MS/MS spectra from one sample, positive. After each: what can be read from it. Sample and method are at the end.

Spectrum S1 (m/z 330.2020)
- m/z 330.2025 I 0.17 [precursor]
- m/z 217.1179 I 0.40 [C9H17N2O4+]
- m/z 211.1436 I 0.10 [C11H19N2O2+]
- m/z 197.1283 I 0.17 [C10H17N2O2+]
- m/z 116.0705 I 0.08 [C5H10NO2+]
- m/z 106.0498 I 0.28 [C3H8NO3+]
- m/z 86.0963 I 0.45 [C5H12N+]
- m/z 84.0443 I 0.17 [C4H6NO+]
- m/z 70.0651 I 1.00 [C4H8N+]
- m/z 60.0445 I 0.13 [C2H6NO+]
Annotation: [M+H]+ of C15H27N3O5; a weak lead is Ile-Pro-Thr, CCC(C)C(N)C(=O)N1CCCC1C(=O)NC(C(=O)O)C(C)O or something close to it. Estimated probability 0.59. RT = 3.3 min.
Possible structures for C15H27N3O5 [M+H]+ (probability): Ile-Pro-Thr, CCC(C)C(N)C(=O)N1CCCC1C(=O)NC(C(=O)O)C(C)O 59%; Leu-Pro-Thr, CC(C)CC(N)C(=O)N1CCCC1C(=O)NC(C(=O)O)C(C)O 12%; other 29%

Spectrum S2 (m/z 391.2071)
- m/z 373.1957 I 0.27 [C17H29N2O7+ (H2O lost)]
- m/z 355.1855 I 1.00 [C17H27N2O6+ (2 H2O lost)]
- m/z 307.1650 I 0.65 [C16H23N2O4+ (CH8O4 lost)]
- m/z 244.1077 I 0.28
- m/z 230.1384 I 0.66 [C11H20NO4+]
- m/z 164.1070 I 0.26 [C10H14NO+]
- m/z 116.0705 I 0.33 [C5H10NO2+]
- m/z 86.0963 I 0.41 [C5H12N+]
- m/z 84.0807 I 0.42 [C5H10N+]
- m/z 70.0651 I 0.41 [C4H8N+]
Annotation: Likely formula C17H30N2O8 ([M+H]+, ion C17H31N2O8+). A better scan would help confirm this. Estimated probability 0.87. RT = 3.4 min.
Possible structures for C17H30N2O8 [M+H]+ (probability): CC(C)CC(NCC(=O)C(O)C(O)C(O)CO)C(=O)N1CCCC1C(=O)O (in silico) 12%; other 88%

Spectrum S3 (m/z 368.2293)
- m/z 368.2274 I 0.18 [precursor]
- m/z 324.1369 I 0.07
- m/z 251.1498 I 0.26 [C12H19N4O2+]
- m/z 223.1550 I 0.16 [C11H19N4O+]
- m/z 178.1339 I 0.14 [C10H16N3+]
- m/z 110.0712 I 1.00 [C5H8N3+]
- m/z 106.0650 I 0.11 [C7H8N+]
- m/z 93.0446 I 0.07 [C5H5N2+]
- m/z 86.0963 I 0.09 [C5H12N+]
- m/z 83.0603 I 0.07 [C4H7N2+]
Annotation: Likely formula C17H29N5O4 ([M+H]+, ion C17H30N5O4+). Estimated probability 0.92. RT = 3.1 min.
Possible structures for C17H29N5O4 [M+H]+ (probability): CC(C)CC(NC(=O)C(NC(=O)C(N)Cc1cnc[nH]1)C(C)C)C(=O)O 12%; CCC(C)C(NC(=O)C(NC(=O)C(N)Cc1cnc[nH]1)C(C)C)C(=O)O 9%; other 79%

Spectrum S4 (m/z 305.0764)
- m/z 305.0761 I 1.00 [precursor]
- m/z 215.0812 I 0.18 [C12H11N2O2+ (C2H2O4 lost)]
- m/z 190.0496 I 0.31 [C10H8NO3+]
- m/z 189.0655 I 0.09 [C10H9N2O2+]
- m/z 187.0865 I 0.18 [C11H11N2O+]
- m/z 172.0390 I 0.65 [C10H6NO2+]
- m/z 170.0600 I 0.11 [C11H8NO+]
- m/z 144.0443 I 0.45 [C9H6NO+]
- m/z 116.0493 I 0.54 [C8H6N+]
- m/z 100.0755 I 0.15
Annotation: [M+H]+ of C14H12N2O6; a weak lead is 2-(2-oxo-1,2-dihydroquinoline-4-carboxamido)succinic acid, O=C(O)CC(NC(=O)c1cc(O)nc2ccccc12)C(=O)O or something close to it. Estimated probability 0.51. RT = 3.3 min.
Possible structures for C14H12N2O6 [M+H]+ (probability): 2-(2-oxo-1,2-dihydroquinoline-4-carboxamido)succinic acid, O=C(O)CC(NC(=O)c1cc(O)nc2ccccc12)C(=O)O 17%; other 83%

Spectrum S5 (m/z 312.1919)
- m/z 295.1284 I 0.10
- m/z 213.1231 I 0.21 [C10H17N2O3+ (C5H9NO lost)]
- m/z 197.1283 I 0.18 [C10H17N2O2+]
- m/z 182.0810 I 0.13 [C9H12NO3+]
- m/z 169.1333 I 0.17 [C9H17N2O+]
- m/z 136.0757 I 0.26 [C8H10NO+]
- m/z 116.0705 I 0.20 [C5H10NO2+]
- m/z 85.0282 I 0.13 [C4H5O2+]
- m/z 84.0807 I 0.10 [C5H10N+]
- m/z 70.0651 I 1.00 [C4H8N+]
Annotation: [M+H]+ of C15H25N3O4; probably Val-pro-pro, CC(C)C(N)C(=O)N1CCCC1C(=O)N1CCCC1C(=O)O or a near isomer. Estimated probability 0.75. RT = 3.1 min.
Possible structures for C15H25N3O4 [M+H]+ (probability): Val-pro-pro, CC(C)C(N)C(=O)N1CCCC1C(=O)N1CCCC1C(=O)O 39%; CCCC(N)C(=O)N1CCCC1C(=O)N1CCCC1C(=O)O (in silico) 3%; other 58%

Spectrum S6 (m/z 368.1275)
- m/z 251.1498 I 0.27
- m/z 223.1549 I 0.17
- m/z 178.1338 I 0.15 [C10H16N3+]
- m/z 138.0662 I 0.04 [C6H8N3O+]
- m/z 110.0712 I 1.00 [C5H8N3+]
- m/z 106.0651 I 0.07 [C7H8N+]
- m/z 95.0603 I 0.05 [C5H7N2+]
- m/z 93.0447 I 0.07 [C5H5N2+]
- m/z 86.0963 I 0.08 [C5H12N+]
- m/z 83.0603 I 0.08 [C4H7N2+]
Annotation: [M+H]+ of C16H21N3O5S; a weak lead is CC1(C)SC(C(NC(=O)C(N)c2ccccc2)C(=O)O)NC1C(=O)O or something close to it. A better scan would help confirm this. Estimated probability 0.50. RT = 3.1 min.
Possible structures for C16H21N3O5S [M+H]+ (probability): CC1(C)SC(C(NC(=O)C(N)c2ccccc2)C(=O)O)NC1C(=O)O 50%; other 50%

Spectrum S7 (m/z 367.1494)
- m/z 349.1385 I 0.38 [C17H21N2O6+ (H2O lost)]
- m/z 251.1501 I 0.30
- m/z 229.0970 I 0.33 [C13H13N2O2+]
- m/z 217.0966 I 0.34 [C12H13N2O2+]
- m/z 188.0703 I 0.45 [C11H10NO2+]
- m/z 156.0807 I 0.24 [C11H10N+]
- m/z 146.0600 I 0.50 [C9H8NO+]
- m/z 144.0807 I 1.00 [C10H10N+]
- m/z 130.0650 I 0.26 [C9H8N+]
- m/z 110.0712 I 0.74
Annotation: [M+H]+ of C17H22N2O7; a weak lead is 1-beta-D-Glucopyranosyl-L-tryptophan, NC(Cc1cn(C2OC(CO)C(O)C(O)C2O)c2ccccc12)C(=O)O or something close to it. Estimated probability 0.68. RT = 3.0 min.
Possible structures for C17H22N2O7 [M+H]+ (probability): 1-beta-D-Glucopyranosyl-L-tryptophan, NC(Cc1cn(C2OC(CO)C(O)C(O)C2O)c2ccccc12)C(=O)O 16%; Tryptophan 2-C-mannoside, NC(Cc1c(C2OC(CO)C(O)C(O)C2O)[nH]c2ccccc12)C(=O)O 5%; other 79%

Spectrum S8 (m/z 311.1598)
- m/z 311.1594 I 1.00 [precursor]
- m/z 269.1495 I 0.05 [C13H21N2O4+ (C2H2O lost)]
- m/z 140.0705 I 0.32 [C7H10NO2+]
- m/z 130.0862 I 0.13 [C6H12NO2+]
- m/z 125.0468 I 0.07 [C6H7NO2+•]
- m/z 110.0713 I 0.08
- m/z 86.0963 I 0.11 [C5H12N+]
- m/z 84.0807 I 0.55 [C5H10N+]
- m/z 70.0651 I 0.07 [C4H8N+]
- m/z 67.0541 I 0.06 [C5H7+]
Annotation: Likely formula C15H22N2O5 ([M+H]+, ion C15H23N2O5+). Estimated probability 0.86. RT = 3.0 min

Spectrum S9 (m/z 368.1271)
- m/z 324.1370 I 0.56 [C15H22N3O3S+ (CO2 lost)]
- m/z 307.1104 I 0.46 [C15H19N2O3S+ (CH3NO2 lost)]
- m/z 189.0690 I 0.22
- m/z 175.0864 I 0.29 [C10H11N2O+]
- m/z 174.0582 I 0.31 [C7H12NO2S+]
- m/z 160.0425 I 0.42 [C6H10NO2S+]
- m/z 147.0915 I 0.22 [C9H11N2+]
- m/z 128.0527 I 0.36 [C6H10NS+]
- m/z 114.0371 I 0.30 [C5H8NS+]
- m/z 106.0650 I 1.00 [C7H8N+]
Annotation: [M+H]+ of C16H21N3O5S; a weak lead is CC1(C)SC(C(NC(=O)C(N)c2ccccc2)C(=O)O)NC1C(=O)O or something close to it. Class: Carboxylic acids and derivatives. Estimated probability 0.59. RT = 3.3 min.
Possible structures for C16H21N3O5S [M+H]+ (probability): CC1(C)SC(C(NC(=O)C(N)c2ccccc2)C(=O)O)NC1C(=O)O 59%; other 41%

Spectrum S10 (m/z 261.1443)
- m/z 213.0866 I 0.32 [C9H13N2O4+ (C2H8O lost)]
- m/z 167.0813 I 0.49 [C8H11N2O2+ (C3H10O3 lost)]
- m/z 150.0581 I 0.49
- m/z 133.0316 I 0.21
- m/z 132.1017 I 0.17 [C6H14NO2+]
- m/z 104.0527 I 0.31
- m/z 86.0963 I 0.32 [C5H12N+]
- m/z 84.0443 I 1.00 [C4H6NO+]
- m/z 61.0107 I 0.13
- m/z 56.0497 I 0.35 [C3H6N+]
Annotation: [M+H]+ of C11H20N2O5; a weak lead is gamma-Glutamylleucine, CC(C)CC(NC(=O)CCC(N)C(=O)O)C(=O)O or something close to it. Estimated probability 0.60. RT = 3.2 min.
Possible structures for C11H20N2O5 [M+H]+ (probability): gamma-Glutamylleucine, CC(C)CC(NC(=O)CCC(N)C(=O)O)C(=O)O 6%; Leu-Glu, CC(C)CC(N)C(=O)NC(CCC(=O)O)C(=O)O 5%; other 89%

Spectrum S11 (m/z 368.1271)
- m/z 350.1415 I 0.43
- m/z 349.1386 I 0.43
- m/z 229.0968 I 0.65 [C13H13N2O2+]
- m/z 188.0703 I 0.59 [C11H10NO2+]
- m/z 156.0806 I 0.38 [C11H10N+]
- m/z 146.0599 I 0.83 [C9H8NO+]
- m/z 144.0807 I 0.48 [C10H10N+]
- m/z 130.0650 I 0.45 [C9H8N+]
- m/z 118.0651 I 0.38 [C8H8N+]
- m/z 110.0712 I 1.00 [C5H8N3+]
Annotation: Likely formula C16H21N3O5S ([M+H]+, ion C16H22N3O5S+). A better scan would help confirm this. Estimated probability 0.73. RT = 2.9 min.
Possible structures for C16H21N3O5S [M+H]+ (probability): CC1(C)SC(C(NC(=O)C(N)c2ccccc2)C(=O)O)NC1C(=O)O 42%; other 58%

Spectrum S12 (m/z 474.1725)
- m/z 474.1711 I 0.19 [precursor]
- m/z 345.1298 I 1.00 [C15H17N6O4+]
- m/z 302.1244 I 0.17 [C14H16N5O3+]
- m/z 259.1182 I 0.11
- m/z 151.0614 I 0.10 [C6H7N4O+]
- m/z 132.0444 I 0.27 [C8H6NO+]
- m/z 86.0962 I 0.10 [C5H12N+]
- m/z 84.0805 I 0.08 [C5H10N+]
- m/z 72.0807 I 0.09 [C4H10N+]
- m/z 70.0651 I 0.15 [C4H8N+]
Annotation: Likely Folinic acid, Nc1nc(=O)c2c([nH]1)NCC(CNc1ccc(C(=O)NC(CCC(=O)O)C(=O)O)cc1)N2C=O (C20H23N7O7, [M+H]+). Estimated probability 0.70. RT = 2.9 min.
Possible structures for C20H23N7O7 [M+H]+ (probability): Folinic acid, Nc1nc(=O)c2c([nH]1)NCC(CNc1ccc(C(=O)NC(CCC(=O)O)C(=O)O)cc1)N2C=O 70%; other 30%

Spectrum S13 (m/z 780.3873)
- m/z 780.3865 I 0.45 [precursor]
- m/z 437.2135 I 0.62
- m/z 243.1085 I 0.17 [C9H15N4O4+]
- m/z 235.1187 I 0.23 [C11H15N4O2+]
- m/z 227.1023 I 0.17 [C10H15N2O4+]
- m/z 126.0547 I 0.15 [C6H8NO2+]
- m/z 110.0712 I 1.00 [C5H8N3+]
- m/z 74.0599 I 0.43 [C3H8NO+]
- m/z 72.0807 I 0.46 [C4H10N+]
- m/z 70.0651 I 0.47 [C4H8N+]
Annotation: Ion formula probably C34H54N9O12+. Estimated probability 0.59. RT = 3.3 min.
Possible structures for C34H53N9O12 [M+H]+ (probability): CC(=O)NC(C(=O)NC(C(=O)NC(C(=O)N1CCCC1C(=O)N1CCCC1C(=O)NC(Cc1cnc[nH]1)C(=O)NC(CO)C(=O)O)C(C)C)C(C)O)C(C)O (in silico) 14%; other 86%

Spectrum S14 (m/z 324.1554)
- m/z 307.1103 I 0.39
- m/z 174.0582 I 0.29
- m/z 166.0861 I 0.70 [C9H12NO2+]
- m/z 160.0425 I 0.37
- m/z 159.0763 I 0.37 [C6H11N2O3+]
- m/z 131.0813 I 0.28 [C5H11N2O2+]
- m/z 128.0527 I 0.34
- m/z 120.0807 I 1.00 [C8H10N+]
- m/z 106.0650 I 0.96 [C7H8N+]
- m/z 60.0445 I 0.40 [C2H6NO+]
Annotation: [M+H]+ of C15H21N3O5; a weak lead is Ala-Ser-Phe, CC(N)C(=O)NC(CO)C(=O)NC(Cc1ccccc1)C(=O)O or something close to it. A better scan would help confirm this. Estimated probability 0.64. RT = 3.2 min.
Possible structures for C15H21N3O5 [M+H]+ (probability): Ala-Ser-Phe, CC(N)C(=O)NC(CO)C(=O)NC(Cc1ccccc1)C(=O)O 64%; other 36%

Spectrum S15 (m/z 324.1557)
- m/z 307.1111 I 0.08
- m/z 209.0919 I 0.19 [C10H13N2O3+]
- m/z 181.0970 I 0.27 [C9H13N2O2+]
- m/z 160.0424 I 0.08
- m/z 128.0527 I 0.08
- m/z 120.0806 I 0.27 [C8H10N+]
- m/z 116.0705 I 0.59 [C5H10NO2+]
- m/z 106.0650 I 0.22 [C7H8N+]
- m/z 84.0443 I 0.22 [C4H6NO+]
- m/z 70.0651 I 1.00 [C4H8N+]
Annotation: Ion formula probably C15H22N3O5+. A better scan would help confirm this. Estimated probability 0.63. RT = 3.1 min.
Possible structures for C15H21N3O5 [M+H]+ (probability): Ala-Ser-Phe, CC(N)C(=O)NC(CO)C(=O)NC(Cc1ccccc1)C(=O)O 41%; other 59%

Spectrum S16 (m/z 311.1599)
- m/z 311.1596 I 1.00 [precursor]
- m/z 178.0720 I 0.16
- m/z 140.0705 I 0.24 [C7H10NO2+]
- m/z 130.0860 I 0.10 [C6H12NO2+]
- m/z 120.0806 I 0.07 [C8H10N+]
- m/z 110.0711 I 0.07
- m/z 86.0962 I 0.12 [C5H12N+]
- m/z 84.0807 I 0.52 [C5H10N+]
- m/z 70.0651 I 0.09 [C4H8N+]
- m/z 67.0543 I 0.05 [C5H7+]
Annotation: Likely formula C15H22N2O5 ([M+H]+, ion C15H23N2O5+). Estimated probability 0.89. RT = 3.2 min.
Possible structures for C15H22N2O5 [M+H]+ (probability): COc1cn(CCCCC(NC(C)=O)C(=O)O)c(C)cc1=O (in silico) 7%; CCc1c(O)c(=O)ccn1CCCCC(NC(C)=O)C(=O)O (in silico) 3%; other 90%

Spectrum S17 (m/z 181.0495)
- m/z 181.0492 I 1.00 [precursor]
- m/z 171.0650 I 0.21
- m/z 138.0307 I 0.06 [C7H6O3+•]
- m/z 125.0597 I 0.07 [C7H9O2+ (C2O2 lost)]
- m/z 111.0437 I 0.07 [C6H7O2+ (C3H2O2 lost)]
- m/z 110.0362 I 0.09 [C6H6O2+•]
- m/z 85.0283 I 0.14 [C4H5O2+ (C5H4O2 lost)]
- m/z 82.0413 I 0.11
- m/z 67.0543 I 0.10 [C5H7+]
- m/z 65.0386 I 0.20 [C5H5+]
Annotation: Likely Syringic acid, COc1cc(C(=O)O)cc(OC)c1O (C9H10O5, [M+H-H2O]+). Estimated probability 0.73. RT = 3.2 min.
Possible structures for C9H10O5 [M+H-H2O]+ (probability): Syringic acid, COc1cc(C(=O)O)cc(OC)c1O 73%; 3-Hydroxy-4,5-dimethoxybenzoic acid, COc1cc(C(=O)O)cc(O)c1OC 5%; other 22%

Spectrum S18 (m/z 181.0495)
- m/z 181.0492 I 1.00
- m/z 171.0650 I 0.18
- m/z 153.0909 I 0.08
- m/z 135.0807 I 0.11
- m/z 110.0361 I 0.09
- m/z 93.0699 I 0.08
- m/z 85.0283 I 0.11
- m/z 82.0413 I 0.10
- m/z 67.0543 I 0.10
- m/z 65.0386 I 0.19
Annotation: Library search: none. No formula scored well. By mass alone: 93.0699 C7H9+, 85.0283 C4H5O2+, 67.0543 C5H7+, 65.0386 C5H5+. RT = 3.0 min

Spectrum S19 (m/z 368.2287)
- m/z 350.1421 I 0.44
- m/z 237.1341 I 0.28 [C11H17N4O2+]
- m/z 230.1003 I 0.37 [C8H14N4O4+•]
- m/z 229.0968 I 0.50
- m/z 188.0704 I 0.44 [C11H10NO2+]
- m/z 156.0806 I 0.32 [C11H10N+]
- m/z 146.0599 I 0.60 [C9H8NO+]
- m/z 144.0807 I 0.36 [C10H10N+]
- m/z 130.0650 I 0.29 [C9H8N+]
- m/z 110.0712 I 1.00 [C5H8N3+]
Annotation: Likely formula C17H29N5O4 ([M+H]+, ion C17H30N5O4+). A better scan would help confirm this. Estimated probability 0.86. RT = 2.9 min.
Possible structures for C17H29N5O4 [M+H]+ (probability): CC(C)CC(NC(=O)C(NC(=O)C(N)Cc1cnc[nH]1)C(C)C)C(=O)O 10%; CCC(C)C(NC(=O)C(NC(=O)C(N)Cc1cnc[nH]1)C(C)C)C(=O)O 8%; other 82%

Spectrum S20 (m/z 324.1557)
- m/z 307.1100 I 0.17
- m/z 209.0918 I 0.23 [C10H13N2O3+]
- m/z 181.0969 I 0.32 [C9H13N2O2+]
- m/z 174.0581 I 0.12
- m/z 128.0527 I 0.12
- m/z 120.0806 I 0.27 [C8H10N+]
- m/z 116.0705 I 0.70 [C5H10NO2+]
- m/z 106.0650 I 0.38 [C7H8N+]
- m/z 84.0443 I 0.24 [C4H6NO+]
- m/z 70.0651 I 1.00 [C4H8N+]
Annotation: [M+H]+ of C15H21N3O5; a weak lead is Ala-Ser-Phe, CC(N)C(=O)NC(CO)C(=O)NC(Cc1ccccc1)C(=O)O or something close to it. A better scan would help confirm this. Estimated probability 0.54. RT = 3.1 min.
Possible structures for C15H21N3O5 [M+H]+ (probability): Ala-Ser-Phe, CC(N)C(=O)NC(CO)C(=O)NC(Cc1ccccc1)C(=O)O 54%; other 46%

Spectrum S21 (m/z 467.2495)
- m/z 467.2493 I 1.00 [precursor]
- m/z 425.2380 I 0.06 [C20H33N4O6+ (C2H2O lost)]
- m/z 362.2067 I 0.16 [C19H28N3O4+]
- m/z 318.2167 I 0.10 [C18H28N3O2+]
- m/z 193.1333 I 0.06 [C11H17N2O+]
- m/z 191.1176 I 0.19 [C11H15N2O+]
- m/z 125.0709 I 0.05 [C6H9N2O+]
- m/z 120.0806 I 0.04 [C8H10N+]
- m/z 86.0963 I 0.11 [C5H12N+]
- m/z 84.0807 I 0.21 [C5H10N+]
Annotation: Ion formula probably C22H35N4O7+. Estimated probability 0.66. RT = 3.4 min.
Possible structures for C22H34N4O7 [M+H]+ (probability): CC(=O)NC(CCCCN=c1ccn(CCCCC(NC(C)=O)C(=O)O)c(C)c1O)C(=O)O 11%; other 89%

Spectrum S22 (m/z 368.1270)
- m/z 324.1368 I 0.54 [C15H22N3O3S+ (CO2 lost)]
- m/z 307.1103 I 0.43 [C15H19N2O3S+ (CH3NO2 lost)]
- m/z 189.0689 I 0.22
- m/z 175.0863 I 0.28 [C10H11N2O+]
- m/z 174.0582 I 0.31 [C7H12NO2S+]
- m/z 160.0424 I 0.41 [C6H10NO2S+]
- m/z 147.0915 I 0.26 [C9H11N2+]
- m/z 128.0527 I 0.37 [C6H10NS+]
- m/z 114.0370 I 0.31 [C5H8NS+]
- m/z 106.0650 I 1.00 [C7H8N+]
Annotation: [M+H]+ of C16H21N3O5S; a weak lead is CC1(C)SC(C(NC(=O)C(N)c2ccccc2)C(=O)O)NC1C(=O)O or something close to it. Estimated probability 0.59. RT = 3.2 min.
Possible structures for C16H21N3O5S [M+H]+ (probability): CC1(C)SC(C(NC(=O)C(N)c2ccccc2)C(=O)O)NC1C(=O)O 59%; other 41%

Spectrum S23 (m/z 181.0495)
- m/z 181.0493 I 1.00 [precursor]
- m/z 171.0650 I 0.22
- m/z 138.0312 I 0.08 [C7H6O3+•]
- m/z 110.0362 I 0.09 [C6H6O2+•]
- m/z 97.0648 I 0.06 [C6H9O+ (C3O3 lost)]
- m/z 95.0490 I 0.06 [C6H7O+ (C3H2O3 lost)]
- m/z 85.0283 I 0.13 [C4H5O2+ (C5H4O2 lost)]
- m/z 82.0412 I 0.11
- m/z 67.0543 I 0.07 [C5H7+]
- m/z 65.0386 I 0.21 [C5H5+]
Annotation: Likely Syringic acid, COc1cc(C(=O)O)cc(OC)c1O (C9H10O5, [M+H-H2O]+). Estimated probability 0.73. RT = 3.1 min.
Possible structures for C9H10O5 [M+H-H2O]+ (probability): Syringic acid, COc1cc(C(=O)O)cc(OC)c1O 73%; 3-Hydroxy-4,5-dimethoxybenzoic acid, COc1cc(C(=O)O)cc(O)c1OC 5%; other 22%

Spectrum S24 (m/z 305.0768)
- m/z 305.0764 I 1.00 [precursor]
- m/z 215.0810 I 0.17 [C12H11N2O2+ (C2H2O4 lost)]
- m/z 190.0495 I 0.37 [C10H8NO3+]
- m/z 187.0861 I 0.22 [C11H11N2O+]
- m/z 172.0391 I 0.72 [C10H6NO2+]
- m/z 170.0598 I 0.15 [C11H8NO+]
- m/z 144.0443 I 0.47 [C9H6NO+]
- m/z 116.0493 I 0.63 [C8H6N+]
- m/z 100.0756 I 0.18
- m/z 86.0963 I 0.14
Annotation: [M+H]+ of C14H12N2O6; a weak lead is 2-(2-oxo-1,2-dihydroquinoline-4-carboxamido)succinic acid, O=C(O)CC(NC(=O)c1cc(O)nc2ccccc12)C(=O)O or something close to it. Estimated probability 0.51. RT = 3.2 min.
Possible structures for C14H12N2O6 [M+H]+ (probability): 2-(2-oxo-1,2-dihydroquinoline-4-carboxamido)succinic acid, O=C(O)CC(NC(=O)c1cc(O)nc2ccccc12)C(=O)O 17%; other 83%

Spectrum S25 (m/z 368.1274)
- m/z 324.1369 I 0.36 [C15H22N3O3S+ (CO2 lost)]
- m/z 307.1102 I 0.31 [C15H19N2O3S+ (CH3NO2 lost)]
- m/z 251.1497 I 0.29
- m/z 229.0968 I 0.26 [C13H13N2O2+]
- m/z 160.0424 I 0.26 [C6H10NO2S+]
- m/z 146.0600 I 0.32 [C9H8NO+]
- m/z 144.0807 I 0.29 [C10H10N+]
- m/z 120.0807 I 0.30 [C8H10N+]
- m/z 110.0712 I 1.00 [C5H8N3+]
- m/z 106.0650 I 0.67 [C7H8N+]
Annotation: [M+H]+ of C16H21N3O5S; a weak lead is CC1(C)SC(C(NC(=O)C(N)c2ccccc2)C(=O)O)NC1C(=O)O or something close to it. A better scan would help confirm this. Estimated probability 0.54. RT = 3.0 min.
Possible structures for C16H21N3O5S [M+H]+ (probability): CC1(C)SC(C(NC(=O)C(N)c2ccccc2)C(=O)O)NC1C(=O)O 54%; other 46%

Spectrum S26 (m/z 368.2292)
- m/z 368.2287 I 0.14 [precursor]
- m/z 251.1497 I 0.11 [C12H19N4O2+]
- m/z 249.1229 I 0.19 [C13H17N2O3+]
- m/z 237.1339 I 0.12 [C11H17N4O2+]
- m/z 221.1280 I 0.47 [C12H17N2O2+]
- m/z 209.1398 I 0.16 [C10H17N4O+]
- m/z 120.0807 I 0.65 [C8H10N+]
- m/z 110.0712 I 1.00 [C5H8N3+]
- m/z 74.0599 I 0.18 [C3H8NO+]
- m/z 70.0651 I 0.15 [C4H8N+]
Annotation: Likely formula C17H29N5O4 ([M+H]+, ion C17H30N5O4+). Estimated probability 0.90. RT = 3.1 min.
Possible structures for C17H29N5O4 [M+H]+ (probability): CC(C)CC(NC(=O)C(NC(=O)C(N)Cc1cnc[nH]1)C(C)C)C(=O)O 12%; CCC(C)C(NC(=O)C(NC(=O)C(N)Cc1cnc[nH]1)C(C)C)C(=O)O 9%; other 79%

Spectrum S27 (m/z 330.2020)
- m/z 330.2022 I 0.15 [precursor]
- m/z 217.1180 I 0.40 [C9H17N2O4+]
- m/z 211.1441 I 0.08 [C11H19N2O2+]
- m/z 183.1493 I 0.07 [C10H19N2O+]
- m/z 116.0704 I 0.11 [C5H10NO2+]
- m/z 86.0963 I 0.26 [C5H12N+]
- m/z 70.0651 I 1.00 [C4H8N+]
Annotation: [M+H]+ of C15H27N3O5; a weak lead is Ile-Pro-Thr, CCC(C)C(N)C(=O)N1CCCC1C(=O)NC(C(=O)O)C(C)O or something close to it. Estimated probability 0.62. RT = 3.2 min.
Possible structures for C15H27N3O5 [M+H]+ (probability): Ile-Pro-Thr, CCC(C)C(N)C(=O)N1CCCC1C(=O)NC(C(=O)O)C(C)O 62%; Leu-Pro-Thr, CC(C)CC(N)C(=O)N1CCCC1C(=O)NC(C(=O)O)C(C)O 12%; other 26%

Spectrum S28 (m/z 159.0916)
- m/z 159.0916 I 1.00 [precursor]
- m/z 153.9555 I 0.07
- m/z 146.9611 I 0.08
- m/z 142.0651 I 0.15 [C10H8N+ (NH3 lost)]
- m/z 132.0807 I 0.87 [C9H10N+ (HCN lost)]
- m/z 130.0651 I 0.22 [C9H8N+ (CH3N lost)]
- m/z 128.9507 I 0.11
- m/z 117.0571 I 0.12 [C8H7N+•]
- m/z 115.0541 I 0.11 [C9H7+ (CH4N2 lost)]
- m/z 55.9346 I 0.19
Annotation: Composition C10H11N2+; not identified further. A better scan would help confirm this. Estimated probability 0.94. RT = 2.9 min

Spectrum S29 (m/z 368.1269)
- m/z 324.1368 I 0.62 [C15H22N3O3S+ (CO2 lost)]
- m/z 307.1104 I 0.43 [C15H19N2O3S+ (CH3NO2 lost)]
- m/z 189.0691 I 0.24
- m/z 175.0864 I 0.28 [C10H11N2O+]
- m/z 174.0582 I 0.30 [C7H12NO2S+]
- m/z 160.0425 I 0.44 [C6H10NO2S+]
- m/z 147.0916 I 0.23 [C9H11N2+]
- m/z 128.0527 I 0.34 [C6H10NS+]
- m/z 114.0371 I 0.28 [C5H8NS+]
- m/z 106.0650 I 1.00 [C7H8N+]
Annotation: [M+H]+ of C16H21N3O5S; a weak lead is CC1(C)SC(C(NC(=O)C(N)c2ccccc2)C(=O)O)NC1C(=O)O or something close to it. Estimated probability 0.59. RT = 3.4 min.
Possible structures for C16H21N3O5S [M+H]+ (probability): CC1(C)SC(C(NC(=O)C(N)c2ccccc2)C(=O)O)NC1C(=O)O 59%; other 41%

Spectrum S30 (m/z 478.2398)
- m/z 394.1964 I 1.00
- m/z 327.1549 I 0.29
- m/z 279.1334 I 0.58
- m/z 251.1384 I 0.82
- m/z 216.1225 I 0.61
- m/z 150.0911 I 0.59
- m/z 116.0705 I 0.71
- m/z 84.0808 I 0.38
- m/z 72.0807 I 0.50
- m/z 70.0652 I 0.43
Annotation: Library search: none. No formula scored well. By mass alone: 150.0911 C9H12NO+, 116.0705 C5H10NO2+, 84.0808 C5H10N+, 72.0807 C4H10N+, 70.0652 C4H8N+. Possible markers: 84.0808 (lysine or pipecolate immonium), 70.0652 (proline immonium). RT = 2.9 min

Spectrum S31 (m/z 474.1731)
- m/z 474.1707 I 0.20 [precursor]
- m/z 345.1299 I 1.00 [C15H17N6O4+]
- m/z 302.1241 I 0.17
- m/z 259.1182 I 0.11
- m/z 151.0616 I 0.06 [C6H7N4O+]
- m/z 132.0444 I 0.23 [C8H6NO+]
- m/z 86.0963 I 0.20 [C5H12N+]
- m/z 84.0806 I 0.10 [C5H10N+]
- m/z 72.0807 I 0.14 [C4H10N+]
- m/z 70.0651 I 0.21 [C4H8N+]
Annotation: Tentatively Folinic acid, Nc1nc(=O)c2c([nH]1)NCC(CNc1ccc(C(=O)NC(CCC(=O)O)C(=O)O)cc1)N2C=O (C20H23N7O7, [M+H]+). Estimated probability 0.69. RT = 3.0 min.
Possible structures for C20H23N7O7 [M+H]+ (probability): Folinic acid, Nc1nc(=O)c2c([nH]1)NCC(CNc1ccc(C(=O)NC(CCC(=O)O)C(=O)O)cc1)N2C=O 69%; other 31%

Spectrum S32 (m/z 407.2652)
- m/z 407.2644 I 0.65 [precursor]
- m/z 261.1613 I 0.08
- m/z 233.1643 I 0.19 [C14H21N2O+]
- m/z 147.1127 I 0.46 [C6H15N2O2+]
- m/z 130.0861 I 0.30 [C6H12NO2+]
- m/z 129.1021 I 0.22 [C6H13N2O+]
- m/z 120.0807 I 1.00 [C8H10N+]
- m/z 86.0963 I 0.91 [C5H12N+]
- m/z 84.0807 I 0.52 [C5H10N+]
- m/z 70.0651 I 0.11 [C4H8N+]
Annotation: [M+H]+ of C21H34N4O4; a weak lead is phenylalanylleucyllysine, CC(C)CC(NC(=O)C(N)Cc1ccccc1)C(=O)NC(CCCCN)C(=O)O or something close to it. Estimated probability 0.66. RT = 3.1 min.
Possible structures for C21H34N4O4 [M+H]+ (probability): phenylalanylleucyllysine, CC(C)CC(NC(=O)C(N)Cc1ccccc1)C(=O)NC(CCCCN)C(=O)O 66%; FIK, CCC(C)C(NC(=O)C(N)Cc1ccccc1)C(=O)NC(CCCCN)C(=O)O 4%; other 30%

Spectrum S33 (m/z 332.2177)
- m/z 213.1596 I 0.19 [C11H21N2O2+]
- m/z 203.1391 I 0.05 [C9H19N2O3+]
- m/z 185.1647 I 0.24 [C10H21N2O+]
- m/z 173.0917 I 0.05 [C7H13N2O3+]
- m/z 132.1019 I 0.11 [C6H14NO2+]
- m/z 102.0548 I 0.08 [C4H8NO2+]
- m/z 86.0963 I 1.00 [C5H12N+]
- m/z 84.0443 I 0.11 [C4H6NO+]
- m/z 72.0807 I 0.52 [C4H10N+]
- m/z 55.0545 I 0.05 [C4H7+]
Annotation: Likely formula C15H29N3O5 ([M+H]+, ion C15H30N3O5+). Estimated probability 0.95. RT = 3.2 min.
Possible structures for C15H29N3O5 [M+H]+ (probability): Ile-Ile-Ser, CCC(C)C(N)C(=O)NC(C(=O)NC(CO)C(=O)O)C(C)CC 9%; Ile-Leu-Ser, CCC(C)C(N)C(=O)NC(CC(C)C)C(=O)NC(CO)C(=O)O 8%; Leu-Ile-Ser, CCC(C)C(NC(=O)C(N)CC(C)C)C(=O)NC(CO)C(=O)O 7%; Leu-Leu-Ser, CC(C)CC(N)C(=O)NC(CC(C)C)C(=O)NC(CO)C(=O)O 5%; other 71%

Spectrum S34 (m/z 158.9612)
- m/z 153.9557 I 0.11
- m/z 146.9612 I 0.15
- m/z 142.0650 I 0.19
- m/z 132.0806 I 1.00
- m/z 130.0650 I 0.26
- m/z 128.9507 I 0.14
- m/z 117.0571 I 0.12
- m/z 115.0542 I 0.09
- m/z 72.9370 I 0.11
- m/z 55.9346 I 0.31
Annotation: Likely inorganic or metal-containing ion. A better scan would help confirm this. Estimated probability 0.78. RT = 2.9 min

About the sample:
Sample origin: Mus musculus
Instrument: Q Exactive
Sample: extract: 70% methanol; material: cecum
Project: BAAT knockout mouse metabolome
Repository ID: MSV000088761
